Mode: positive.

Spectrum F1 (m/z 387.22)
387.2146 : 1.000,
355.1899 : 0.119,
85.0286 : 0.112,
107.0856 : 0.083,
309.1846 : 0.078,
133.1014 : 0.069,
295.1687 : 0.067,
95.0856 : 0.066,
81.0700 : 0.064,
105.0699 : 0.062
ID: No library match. Formula: undetermined. Fragments with one fitting formula: 133.1014 C10H13+, 107.0856 C8H11+, 105.0699 C8H9+, 95.0856 C7H11+, 85.0286 C4H5O2+, 81.0700 C6H9+. Retention time: 618 s.

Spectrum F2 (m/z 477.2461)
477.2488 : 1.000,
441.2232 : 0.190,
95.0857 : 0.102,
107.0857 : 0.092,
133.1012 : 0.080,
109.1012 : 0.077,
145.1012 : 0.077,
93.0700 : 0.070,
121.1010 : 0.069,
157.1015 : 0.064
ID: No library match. Formula: undetermined. Fragments with one fitting formula: 133.1012 C10H13+, 121.1010 C9H13+, 109.1012 C8H13+, 107.0857 C8H11+, 95.0857 C7H11+, 93.0700 C7H9+. Retention time: 625 s.

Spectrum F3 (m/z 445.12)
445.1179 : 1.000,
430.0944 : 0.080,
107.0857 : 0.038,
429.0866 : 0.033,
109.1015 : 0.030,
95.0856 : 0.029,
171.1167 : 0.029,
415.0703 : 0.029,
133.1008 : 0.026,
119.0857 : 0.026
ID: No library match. Formula: undetermined. Fragments with one fitting formula: 171.1167 C13H15+, 133.1008 C10H13+, 119.0857 C9H11+, 109.1015 C8H13+, 107.0857 C8H11+, 95.0856 C7H11+. Retention time: 619 s.

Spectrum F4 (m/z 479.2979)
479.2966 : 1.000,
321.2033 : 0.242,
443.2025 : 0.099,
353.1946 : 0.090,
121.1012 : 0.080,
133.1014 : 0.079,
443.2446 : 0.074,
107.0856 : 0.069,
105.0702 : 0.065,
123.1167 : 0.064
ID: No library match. Formula: undetermined. Fragments with one fitting formula: 133.1014 C10H13+, 123.1167 C9H15+, 121.1012 C9H13+, 107.0856 C8H11+, 105.0702 C8H9+. Retention time: 616 s.

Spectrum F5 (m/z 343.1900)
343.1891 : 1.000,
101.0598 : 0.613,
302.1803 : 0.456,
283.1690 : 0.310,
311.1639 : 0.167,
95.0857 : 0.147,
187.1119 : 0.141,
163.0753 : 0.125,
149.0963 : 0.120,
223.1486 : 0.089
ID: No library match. Formula: undetermined. Fragments with one fitting formula: 149.0963 C10H13O+, 101.0598 C5H9O2+, 95.0857 C7H11+. Retention time: 620 s.

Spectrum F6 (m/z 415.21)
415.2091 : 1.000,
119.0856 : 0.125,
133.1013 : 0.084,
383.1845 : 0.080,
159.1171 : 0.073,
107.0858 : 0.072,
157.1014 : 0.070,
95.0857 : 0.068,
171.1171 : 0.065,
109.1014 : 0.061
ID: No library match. Formula: undetermined. Fragments with one fitting formula: 171.1171 C13H15+, 159.1171 C12H15+, 133.1013 C10H13+, 119.0856 C9H11+, 109.1014 C8H13+, 107.0858 C8H11+, 95.0857 C7H11+. Retention time: 608 s.

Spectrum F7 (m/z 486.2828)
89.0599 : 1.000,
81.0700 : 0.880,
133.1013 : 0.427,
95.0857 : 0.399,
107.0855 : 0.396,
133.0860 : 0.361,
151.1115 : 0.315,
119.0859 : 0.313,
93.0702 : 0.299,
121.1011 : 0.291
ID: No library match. Formula: undetermined. Fragments with one fitting formula: 133.1013 C10H13+, 133.0860 C6H13O3+, 121.1011 C9H13+, 119.0859 C9H11+, 107.0855 C8H11+, 95.0857 C7H11+, 93.0702 C7H9+, 89.0599 C4H9O2+, 81.0700 C6H9+. Commonly read as 133.0860 (polyethylene glycol unit), 89.0599 (polyethylene glycol unit), though other structures fit. Retention time: 617 s.

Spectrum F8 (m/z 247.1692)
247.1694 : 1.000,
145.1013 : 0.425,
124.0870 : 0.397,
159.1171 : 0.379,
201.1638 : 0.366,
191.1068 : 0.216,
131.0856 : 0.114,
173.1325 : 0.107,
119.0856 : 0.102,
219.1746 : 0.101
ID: The ion at 124.0870 would be the monomer if this is a proton-bound dimer. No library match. Formula: undetermined. Fragments with one fitting formula: 173.1325 C13H17+, 159.1171 C12H15+, 131.0856 C10H11+, 119.0856 C9H11+. Retention time: 620 s.

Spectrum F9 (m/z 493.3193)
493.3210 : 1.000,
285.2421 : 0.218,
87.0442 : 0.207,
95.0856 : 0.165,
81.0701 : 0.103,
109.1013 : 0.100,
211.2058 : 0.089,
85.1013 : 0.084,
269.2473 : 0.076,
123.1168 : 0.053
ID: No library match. Formula: undetermined. Fragments with one fitting formula: 123.1168 C9H15+, 109.1013 C8H13+, 95.0856 C7H11+, 87.0442 C4H7O2+, 85.1013 C6H13+, 81.0701 C6H9+. Retention time: 619 s.

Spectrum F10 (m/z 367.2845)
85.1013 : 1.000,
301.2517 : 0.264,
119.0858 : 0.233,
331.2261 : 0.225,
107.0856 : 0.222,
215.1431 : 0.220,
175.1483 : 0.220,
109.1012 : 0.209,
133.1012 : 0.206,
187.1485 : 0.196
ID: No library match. Formula: undetermined. Fragments with one fitting formula: 133.1012 C10H13+, 119.0858 C9H11+, 109.1012 C8H13+, 107.0856 C8H11+, 85.1013 C6H13+. Retention time: 614 s.

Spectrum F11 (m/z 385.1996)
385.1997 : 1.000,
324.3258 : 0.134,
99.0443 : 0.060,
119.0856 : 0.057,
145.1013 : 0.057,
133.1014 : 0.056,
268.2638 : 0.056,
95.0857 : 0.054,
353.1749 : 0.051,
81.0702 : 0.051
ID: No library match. Formula: undetermined. Fragments with one fitting formula: 133.1014 C10H13+, 119.0856 C9H11+, 99.0443 C5H7O2+, 95.0857 C7H11+, 81.0702 C6H9+. Retention time: 608 s.

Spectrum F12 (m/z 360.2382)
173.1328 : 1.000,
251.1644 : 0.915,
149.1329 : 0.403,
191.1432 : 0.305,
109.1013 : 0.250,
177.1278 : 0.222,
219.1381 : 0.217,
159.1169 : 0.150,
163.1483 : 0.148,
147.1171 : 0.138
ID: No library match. Formula: undetermined. Fragments with one fitting formula: 163.1483 C12H19+, 159.1169 C12H15+, 149.1329 C11H17+, 147.1171 C11H15+, 109.1013 C8H13+. Retention time: 613 s.

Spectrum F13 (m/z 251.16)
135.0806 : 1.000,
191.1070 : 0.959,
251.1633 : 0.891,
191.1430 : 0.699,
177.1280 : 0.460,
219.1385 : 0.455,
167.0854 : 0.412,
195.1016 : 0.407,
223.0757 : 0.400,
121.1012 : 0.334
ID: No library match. Formula: undetermined. Retention time: 614 s.

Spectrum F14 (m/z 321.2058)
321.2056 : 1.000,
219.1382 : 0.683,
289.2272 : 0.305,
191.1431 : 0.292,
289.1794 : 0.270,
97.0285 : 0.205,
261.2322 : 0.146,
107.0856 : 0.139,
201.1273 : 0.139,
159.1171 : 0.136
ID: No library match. Formula: undetermined. Fragments with one fitting formula: 159.1171 C12H15+, 107.0856 C8H11+, 97.0285 C5H5O2+. Retention time: 605 s.

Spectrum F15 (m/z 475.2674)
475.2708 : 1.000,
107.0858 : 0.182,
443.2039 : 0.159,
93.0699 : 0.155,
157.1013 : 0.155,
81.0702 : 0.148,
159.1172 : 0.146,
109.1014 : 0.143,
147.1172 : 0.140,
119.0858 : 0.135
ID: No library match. Formula: undetermined. Fragments with one fitting formula: 159.1172 C12H15+, 147.1172 C11H15+, 119.0858 C9H11+, 109.1014 C8H13+, 107.0858 C8H11+, 93.0699 C7H9+, 81.0702 C6H9+. Retention time: 606 s.

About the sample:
Source given for the study: environmental samples
Acquired on: Q Exactive
Study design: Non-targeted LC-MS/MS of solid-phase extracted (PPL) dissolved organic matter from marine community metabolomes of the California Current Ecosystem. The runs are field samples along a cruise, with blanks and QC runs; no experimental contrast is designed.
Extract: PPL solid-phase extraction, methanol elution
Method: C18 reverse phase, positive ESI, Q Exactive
Latitude and longitude as deposited: 34.85 N, 121.45 W
Material: seawater dissolved organic matter
Title: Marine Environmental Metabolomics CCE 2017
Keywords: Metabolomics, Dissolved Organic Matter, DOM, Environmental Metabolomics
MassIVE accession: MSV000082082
